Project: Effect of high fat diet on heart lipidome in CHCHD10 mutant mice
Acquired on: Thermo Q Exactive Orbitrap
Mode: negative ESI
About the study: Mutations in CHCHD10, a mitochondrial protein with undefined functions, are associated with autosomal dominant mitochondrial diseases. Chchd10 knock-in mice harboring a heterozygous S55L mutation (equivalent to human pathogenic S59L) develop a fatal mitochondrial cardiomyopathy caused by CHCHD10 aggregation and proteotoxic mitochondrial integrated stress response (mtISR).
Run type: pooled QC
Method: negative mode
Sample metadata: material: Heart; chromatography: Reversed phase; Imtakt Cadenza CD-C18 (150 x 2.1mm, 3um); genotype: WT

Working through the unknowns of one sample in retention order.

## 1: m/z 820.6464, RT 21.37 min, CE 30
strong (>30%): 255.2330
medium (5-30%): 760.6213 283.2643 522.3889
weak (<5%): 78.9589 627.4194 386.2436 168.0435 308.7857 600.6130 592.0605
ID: Tentatively the lipid PC O-36:0 (C44H90NO7P, [M+HCOO]-).
Peaks:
  255.2330 C16H31O2-
  283.2643 C18H35O2-
  760.6213 C43H87NO7P- (loss of C2H4O2)

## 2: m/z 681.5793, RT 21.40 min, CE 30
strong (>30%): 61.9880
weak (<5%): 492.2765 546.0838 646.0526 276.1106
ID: Formula candidates: C40H77N2O6-, score 0.12.

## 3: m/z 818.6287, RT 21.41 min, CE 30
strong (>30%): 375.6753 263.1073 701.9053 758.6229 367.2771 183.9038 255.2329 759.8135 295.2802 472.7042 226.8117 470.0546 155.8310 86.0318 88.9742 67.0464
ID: Best ion formula, uncertain: C45H89NO9P-. A better scan would help confirm this. Much of the strong signal is not assigned to this ion.

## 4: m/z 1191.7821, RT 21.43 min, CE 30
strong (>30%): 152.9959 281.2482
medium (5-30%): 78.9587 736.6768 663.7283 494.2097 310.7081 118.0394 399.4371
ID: Best ion formula, uncertain: C63H117O16P2-.
Peaks:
  78.9587 O3P-
  152.9959 C3H6O5P-
  281.2482 C18H33O2-
Possible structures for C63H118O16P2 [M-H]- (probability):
  0.15 CCCCCCCCC=CCCCCCCCC(=O)OCC(O)COP(=O)(O)OCC(O)COP(=O)(O)OCC(COC(=O)CCCCCCCC=CCCCCCCCC)OC(=O)CCCCCCCC=CCCCCCCCC
  0.85 something else

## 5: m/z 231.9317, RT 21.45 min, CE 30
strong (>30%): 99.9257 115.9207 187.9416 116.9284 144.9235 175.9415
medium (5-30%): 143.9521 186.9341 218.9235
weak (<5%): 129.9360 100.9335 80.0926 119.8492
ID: Likely inorganic or metal-containing ion.

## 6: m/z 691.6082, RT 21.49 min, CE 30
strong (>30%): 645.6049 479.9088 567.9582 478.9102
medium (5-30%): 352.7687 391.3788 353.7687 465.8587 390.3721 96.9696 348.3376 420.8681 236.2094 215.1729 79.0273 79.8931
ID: The ion is C43H80NO5-. The selected precursor is its M+1 isotope peak. The spectrum may be mixed.

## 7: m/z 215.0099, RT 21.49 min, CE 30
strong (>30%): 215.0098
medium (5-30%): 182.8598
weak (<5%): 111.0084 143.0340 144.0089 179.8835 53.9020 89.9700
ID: Likely inorganic or metal-containing ion.

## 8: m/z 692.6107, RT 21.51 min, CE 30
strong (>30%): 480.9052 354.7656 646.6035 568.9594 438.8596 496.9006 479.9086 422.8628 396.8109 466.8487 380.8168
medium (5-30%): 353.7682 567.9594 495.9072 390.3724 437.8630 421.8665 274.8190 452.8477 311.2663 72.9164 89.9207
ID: Likely inorganic or metal-containing ion. The spectrum may be mixed.

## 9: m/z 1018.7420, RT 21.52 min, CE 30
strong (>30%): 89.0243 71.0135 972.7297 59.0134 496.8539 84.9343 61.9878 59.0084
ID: Best ion formula, uncertain: C55H104NO15-.
Peaks:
  59.0134 C2H3O2-
  71.0135 C3H3O2-
  89.0243 C3H5O3-

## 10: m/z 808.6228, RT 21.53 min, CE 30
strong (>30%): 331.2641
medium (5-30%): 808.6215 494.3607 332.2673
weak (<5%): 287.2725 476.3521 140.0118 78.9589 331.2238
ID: Tentatively the lipid PE O-42:4 (C47H88NO7P, [M-H]-).
Peaks:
  331.2641 C22H35O2-
  494.3607 C25H53NO6P-
  808.6215 C47H87NO7P- precursor

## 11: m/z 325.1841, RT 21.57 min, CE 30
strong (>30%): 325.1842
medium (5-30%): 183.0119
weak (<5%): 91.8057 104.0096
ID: Likely formula C18H30O3S ([M-H]-, ion C18H29O3S-). Class: Benzene and substituted derivatives. A better scan would help confirm this.
Peaks:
  183.0119 C8H7O3S-
  325.1842 C18H29O3S- precursor
Possible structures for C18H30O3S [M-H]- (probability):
  0.25 Dodecylbenzenesulfonic acid, CCCCCCCCCCCCc1ccc(S(=O)(=O)O)cc1
  0.06 2-dodecylbenzenesulfonic acid, CCCCCCCCCCCCc1ccccc1S(=O)(=O)O
  0.04 4-dodecan-3-ylbenzenesulfonic acid, CCCCCCCCCC(CC)c1ccc(S(=O)(=O)O)cc1
  0.65 something else

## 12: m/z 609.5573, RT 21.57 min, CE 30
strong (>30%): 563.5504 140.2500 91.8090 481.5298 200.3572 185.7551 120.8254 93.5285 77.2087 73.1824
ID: The ion is C37H73N2O4-. A better scan would help confirm this. Much of the strong signal is not assigned to this ion.

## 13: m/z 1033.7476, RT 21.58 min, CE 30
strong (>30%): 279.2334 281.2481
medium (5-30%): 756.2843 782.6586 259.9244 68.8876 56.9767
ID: Likely formula C60H107O11P ([M-H]-, ion C60H106O11P-).
Peaks:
  279.2334 C18H31O2-
  281.2481 C18H33O2-
Possible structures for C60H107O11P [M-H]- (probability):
  0.16 CCCCCC=CCC=CCCCCCCCC(=O)OC(CO)COP(=O)(O)OCC(COC(=O)CCCCCCCC=CCCCCCCCC)OC(=O)CCCCCCCC=CCC=CCCCCC
  0.08 CCCCCC=CCC=CCCCCCCCC(=O)OCC(COP(=O)(O)OCC(CO)OC(=O)CCCCCCCC=CCCCCCCCC)OC(=O)CCCCCCCC=CCC=CCCCCC
  0.76 something else

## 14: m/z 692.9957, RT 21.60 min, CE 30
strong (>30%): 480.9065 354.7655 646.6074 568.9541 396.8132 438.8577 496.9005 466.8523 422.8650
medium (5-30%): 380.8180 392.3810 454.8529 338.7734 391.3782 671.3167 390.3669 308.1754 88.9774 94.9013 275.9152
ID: Likely inorganic or metal-containing ion. The spectrum may be mixed.

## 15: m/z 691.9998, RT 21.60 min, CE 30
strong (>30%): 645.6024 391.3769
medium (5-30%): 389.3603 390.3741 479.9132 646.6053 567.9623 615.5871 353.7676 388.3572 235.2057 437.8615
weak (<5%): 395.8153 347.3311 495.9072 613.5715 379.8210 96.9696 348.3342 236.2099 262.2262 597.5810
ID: Likely inorganic or metal-containing ion. A better scan would help confirm this. The spectrum may be mixed.

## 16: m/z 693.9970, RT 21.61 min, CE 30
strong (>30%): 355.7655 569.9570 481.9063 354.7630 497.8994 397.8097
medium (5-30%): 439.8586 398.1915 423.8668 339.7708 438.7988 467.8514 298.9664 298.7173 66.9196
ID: Likely inorganic or metal-containing ion.

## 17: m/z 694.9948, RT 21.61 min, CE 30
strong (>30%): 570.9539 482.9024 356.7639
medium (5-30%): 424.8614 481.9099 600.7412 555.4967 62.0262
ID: Likely inorganic or metal-containing ion.

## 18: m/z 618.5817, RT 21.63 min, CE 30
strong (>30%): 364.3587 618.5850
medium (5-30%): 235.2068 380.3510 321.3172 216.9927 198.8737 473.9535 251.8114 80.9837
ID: Tentatively the lipid Cer 40:2;O2 (C40H77NO3, [M-H]-). A better scan would help confirm this.
Peaks:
  235.2068 C16H27O-
  321.3172 C22H41O-
  364.3587 C24H46NO-
  618.5850 C40H76NO3- precursor

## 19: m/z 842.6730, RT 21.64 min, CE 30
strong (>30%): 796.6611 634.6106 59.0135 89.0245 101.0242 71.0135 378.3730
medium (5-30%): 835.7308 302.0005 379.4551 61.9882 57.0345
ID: The ion is C48H92NO10-.
Peaks:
  57.0345 C3H5O-
  59.0135 C2H3O2-
  71.0135 C3H3O2-
  89.0245 C3H5O3-
  101.0242 C4H5O3-
  378.3730 C25H48NO-

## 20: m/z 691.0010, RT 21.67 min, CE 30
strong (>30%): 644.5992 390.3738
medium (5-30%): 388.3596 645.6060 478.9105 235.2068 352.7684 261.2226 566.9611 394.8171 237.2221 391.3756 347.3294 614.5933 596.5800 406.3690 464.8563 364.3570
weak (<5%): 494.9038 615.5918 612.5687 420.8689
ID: Likely inorganic or metal-containing ion. A better scan would help confirm this. The spectrum may be mixed.

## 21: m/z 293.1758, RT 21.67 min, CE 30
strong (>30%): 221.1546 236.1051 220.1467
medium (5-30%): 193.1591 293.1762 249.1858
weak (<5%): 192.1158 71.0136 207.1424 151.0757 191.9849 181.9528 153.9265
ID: [M-H]- of C17H26O4; probably CC(C)(C)C1=CC(O)(CCC(=O)O)C=C(C(C)(C)C)C1=O or a near isomer. Class: Prenol lipids.
Peaks:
  193.1591 C13H21O-
  220.1467 C14H20O2-•
  221.1546 C14H21O2- (loss of C3H4O2)
  236.1051 C13H16O4-•
  249.1858 C16H25O2- (loss of CO2)
  293.1762 C17H25O4- precursor
Possible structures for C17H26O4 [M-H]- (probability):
  0.46 CC(C)(C)C1=CC(O)(CCC(=O)O)C=C(C(C)(C)C)C1=O
  0.54 something else

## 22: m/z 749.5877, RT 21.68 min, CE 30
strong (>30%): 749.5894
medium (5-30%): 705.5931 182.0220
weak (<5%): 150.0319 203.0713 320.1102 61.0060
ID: Best ion formula, uncertain: C52H77O3-.
